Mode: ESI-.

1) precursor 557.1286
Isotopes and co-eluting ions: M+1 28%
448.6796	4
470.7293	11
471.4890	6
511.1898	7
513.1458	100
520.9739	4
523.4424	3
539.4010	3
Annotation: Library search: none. Formula candidates: C20H30O16P- 0.13. Observed at 4769 s. Energy setting: 35.

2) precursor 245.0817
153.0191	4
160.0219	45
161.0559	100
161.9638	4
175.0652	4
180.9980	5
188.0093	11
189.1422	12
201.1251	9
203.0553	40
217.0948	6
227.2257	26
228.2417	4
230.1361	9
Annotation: Tentative composition C14H13O4-. Some main peaks are unassigned, so the spectrum may be mixed. Observed at 4928 s. Energy setting: 35.

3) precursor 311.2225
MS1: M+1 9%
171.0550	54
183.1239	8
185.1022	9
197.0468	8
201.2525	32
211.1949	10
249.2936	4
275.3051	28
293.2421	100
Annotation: Tentative composition C18H31O4-. Some main peaks are unassigned, so the spectrum may be mixed. Observed at 4827 s. Energy setting: 35.

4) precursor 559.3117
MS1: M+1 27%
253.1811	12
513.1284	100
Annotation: Tentative composition C28H47O11-. Some main peaks are unassigned, so the spectrum may be mixed. Observed at 4816 s. Energy setting: 35.

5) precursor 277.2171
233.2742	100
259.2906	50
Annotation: Tentative composition C18H29O2-. Some main peaks are unassigned, so the spectrum may be mixed. Observed at 4835 s. Energy setting: 35.

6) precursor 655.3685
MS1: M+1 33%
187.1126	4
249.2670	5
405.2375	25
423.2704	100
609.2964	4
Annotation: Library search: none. Formula candidates: C28H56N4O11P- 0.40. Observed at 4924 s. Energy setting: 35.

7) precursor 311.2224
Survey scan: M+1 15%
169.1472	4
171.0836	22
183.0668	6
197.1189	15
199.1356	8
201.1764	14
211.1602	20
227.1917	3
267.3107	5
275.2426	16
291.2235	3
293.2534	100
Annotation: Tentative composition C18H31O4-. Some main peaks are unassigned, so the spectrum may be mixed. Observed at 4746 s. Energy setting: 35.

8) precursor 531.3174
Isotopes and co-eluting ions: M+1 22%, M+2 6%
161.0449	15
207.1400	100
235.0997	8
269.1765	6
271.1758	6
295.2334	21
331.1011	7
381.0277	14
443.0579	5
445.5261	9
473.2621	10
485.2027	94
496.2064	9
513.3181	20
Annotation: Tentative composition C27H47O10-. Some main peaks are unassigned, so the spectrum may be mixed. Observed at 4837 s. Energy setting: 35.

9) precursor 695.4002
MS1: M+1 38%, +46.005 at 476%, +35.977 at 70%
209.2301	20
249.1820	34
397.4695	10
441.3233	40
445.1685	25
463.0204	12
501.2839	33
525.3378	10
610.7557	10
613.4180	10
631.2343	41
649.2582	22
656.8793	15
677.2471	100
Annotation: Tentative composition C37H59O12-. Some main peaks are unassigned, so the spectrum may be mixed. Observed at 5040 s. Energy setting: 35.

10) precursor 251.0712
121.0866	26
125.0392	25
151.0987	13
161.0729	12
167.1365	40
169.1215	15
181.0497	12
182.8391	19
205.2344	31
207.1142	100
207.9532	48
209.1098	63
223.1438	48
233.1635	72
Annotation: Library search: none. No formula scored well. Observed at 4860 s. Energy setting: 35.

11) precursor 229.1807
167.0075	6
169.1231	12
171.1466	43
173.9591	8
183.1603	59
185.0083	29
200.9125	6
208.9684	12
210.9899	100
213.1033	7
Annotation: Tentative composition C13H25O3-. Some main peaks are unassigned, so the spectrum may be mixed. Observed at 4881 s. Energy setting: 35.

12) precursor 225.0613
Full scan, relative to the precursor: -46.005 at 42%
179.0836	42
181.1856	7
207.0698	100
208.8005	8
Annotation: Tentative composition C7H13O8-. Some main peaks are unassigned, so the spectrum may be mixed. Observed at 4588 s. Energy setting: 35.

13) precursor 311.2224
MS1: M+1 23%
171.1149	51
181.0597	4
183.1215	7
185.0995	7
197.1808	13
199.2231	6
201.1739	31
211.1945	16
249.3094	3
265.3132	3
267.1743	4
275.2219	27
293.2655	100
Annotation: Tentative composition C18H31O4-. Some main peaks are unassigned, so the spectrum may be mixed. Observed at 4806 s. Energy setting: 35.

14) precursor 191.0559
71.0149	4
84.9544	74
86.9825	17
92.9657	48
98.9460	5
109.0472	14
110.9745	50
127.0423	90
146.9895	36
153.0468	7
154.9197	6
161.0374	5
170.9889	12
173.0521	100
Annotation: Tentative composition C7H11O6-. Some main peaks are unassigned, so the spectrum may be mixed. The spectrum may be mixed. Observed at 4599 s. Energy setting: 35.

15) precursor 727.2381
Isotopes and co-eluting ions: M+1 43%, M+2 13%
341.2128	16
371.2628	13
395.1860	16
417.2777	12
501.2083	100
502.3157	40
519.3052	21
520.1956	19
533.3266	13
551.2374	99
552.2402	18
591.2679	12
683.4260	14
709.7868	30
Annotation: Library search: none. Formula candidates: C35H44N4O7PS2- 0.15. Observed at 4597 s. Energy setting: 35.

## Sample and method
Listed for the study as a whole: Petroselinum crispum, blank sample
Instrument: LTQ-FT (Thermo Fisher Scientific)
This injection: cultivar: Paramount; treatment: cultivation shelf grown, 34S labeled; organism: Petroselinum crispum; tissue: shoot
Data set: LC-MS analysis of parsley
Accession: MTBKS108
